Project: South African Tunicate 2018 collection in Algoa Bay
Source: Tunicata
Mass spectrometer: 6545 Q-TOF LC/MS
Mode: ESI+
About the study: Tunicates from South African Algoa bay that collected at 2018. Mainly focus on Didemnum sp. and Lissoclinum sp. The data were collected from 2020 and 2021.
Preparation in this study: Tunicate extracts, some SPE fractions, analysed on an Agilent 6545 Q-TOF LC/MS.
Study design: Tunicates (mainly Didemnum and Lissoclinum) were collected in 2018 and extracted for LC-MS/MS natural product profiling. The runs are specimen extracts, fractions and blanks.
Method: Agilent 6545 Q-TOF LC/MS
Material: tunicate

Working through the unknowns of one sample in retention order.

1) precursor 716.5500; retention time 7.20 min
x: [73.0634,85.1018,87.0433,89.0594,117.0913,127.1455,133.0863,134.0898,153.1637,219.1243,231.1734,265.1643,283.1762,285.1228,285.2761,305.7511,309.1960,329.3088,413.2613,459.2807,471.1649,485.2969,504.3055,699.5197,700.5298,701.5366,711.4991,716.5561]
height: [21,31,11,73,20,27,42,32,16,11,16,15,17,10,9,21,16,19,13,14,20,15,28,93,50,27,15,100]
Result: Ion formula probably C36H78NO12+. A better scan would help confirm this.

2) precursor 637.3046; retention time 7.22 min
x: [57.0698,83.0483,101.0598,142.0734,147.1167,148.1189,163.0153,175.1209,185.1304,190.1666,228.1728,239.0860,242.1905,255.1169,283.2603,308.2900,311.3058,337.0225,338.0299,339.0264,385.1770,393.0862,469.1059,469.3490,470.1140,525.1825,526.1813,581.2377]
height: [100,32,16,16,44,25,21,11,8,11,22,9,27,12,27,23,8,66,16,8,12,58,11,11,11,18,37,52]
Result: [M+Na]+ of C23H46N6O13; a weak lead is Neomycin, NCC1OC(OC2C(CO)OC(OC3C(O)C(N)CC(N)C3OC3OC(CN)C(O)C(O)C3N)C2O)C(N)C(O)C1O or something close to it. Class: Organooxygen compounds.
Chance of each structure for C23H46N6O13 [M+Na]+: Neomycin, NCC1OC(OC2C(CO)OC(OC3C(O)C(N)CC(N)C3OC3OC(CN)C(O)C(O)C3N)C2O)C(N)C(O)C1O 62% | NCC1OC(OC2C(CO)OC(OC3C(O)C(N)CC(N)C3OC3C(CN)OC(O)C(N)C3O)C2O)C(N)C(O)C1O 4% | not listed 34%
Peaks: 57.0698: C4H9+ | 83.0483: C5H7O+ | 101.0598: C5H9O2+ | 147.1167: C11H15+ | 175.1209: C9H16N2Na+ | 190.1666: C7H20N5O+ | 228.1728: C14H23NNa+ | 242.1905: C17H24N+ | 283.2603: C14H31N6+ | 311.3058: C19H39N2O+ | 581.2377: C19H38N6NaO13+ (loss of C4H8)

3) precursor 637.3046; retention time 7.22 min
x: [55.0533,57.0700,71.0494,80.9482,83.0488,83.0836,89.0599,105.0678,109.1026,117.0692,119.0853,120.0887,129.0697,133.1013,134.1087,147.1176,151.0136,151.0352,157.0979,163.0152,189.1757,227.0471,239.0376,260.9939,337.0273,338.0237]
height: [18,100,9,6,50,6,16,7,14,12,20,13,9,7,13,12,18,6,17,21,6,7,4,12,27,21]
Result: [M+Na]+ of C23H46N6O13; a weak lead is Neomycin, NCC1OC(OC2C(CO)OC(OC3C(O)C(N)CC(N)C3OC3OC(CN)C(O)C(O)C3N)C2O)C(N)C(O)C1O or something close to it. Class: Organooxygen compounds.
Chance of each structure for C23H46N6O13 [M+Na]+: Neomycin, NCC1OC(OC2C(CO)OC(OC3C(O)C(N)CC(N)C3OC3OC(CN)C(O)C(O)C3N)C2O)C(N)C(O)C1O 56% | not listed 44%
Peaks: 55.0533: C4H7+ | 57.0700: C4H9+ | 71.0494: C4H7O+ | 83.0488: C5H7O+ | 89.0599: C4H9O2+ | 117.0692: C9H9+ | 119.0853: C9H11+ | 129.0697: C10H9+ | 133.1013: C10H13+ | 134.1087: C10H14+• | 147.1176: C11H15+ | 151.0352: C3H7N2O5+
